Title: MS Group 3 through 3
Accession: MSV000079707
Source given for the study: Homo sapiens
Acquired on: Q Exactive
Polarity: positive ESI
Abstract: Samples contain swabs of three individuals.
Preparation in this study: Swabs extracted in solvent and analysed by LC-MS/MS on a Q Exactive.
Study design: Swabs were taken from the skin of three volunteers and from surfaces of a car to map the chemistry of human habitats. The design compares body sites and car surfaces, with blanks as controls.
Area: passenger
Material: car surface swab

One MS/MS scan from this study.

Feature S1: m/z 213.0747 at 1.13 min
167.070 100 C9H11O3+ loss of CH2O2
213.075 94 precursor
188.037 89
125.060 84 C7H9O2+ loss of C3H4O3
151.039 77 C8H7O3+ loss of C2H6O2
186.021 69
109.065 66 C7H9O+ loss of C3H4O4
170.026 64
99.045 57 C5H7O2+ loss of C5H6O3
95.050 56 C6H7O+ loss of C4H6O4
121.065 55 C8H9O+ loss of C2H4O4
151.076 53 C9H11O2+ loss of CH2O3
149.060 53 C9H9O2+ loss of CH2O2 + H2O
97.065 52 C6H9O+ loss of C4H4O4
111.081 50 C7H11O+ loss of C3H2O4
95.086 49 C7H11+ loss of C3H2O5
123.081 49 C8H11O+ loss of C2H2O4
153.091 47
107.086 46 C8H11+ loss of C2H2O5
100.040 45
195.065 44 C10H11O4+ loss of H2O
93.070 43 C7H9+ loss of C3H4O5
-> C10H13O5+; most likely C10H12O5 as [M+H]+. No structure assigned. This scan alone may not settle the call. Estimated probability 0.74.
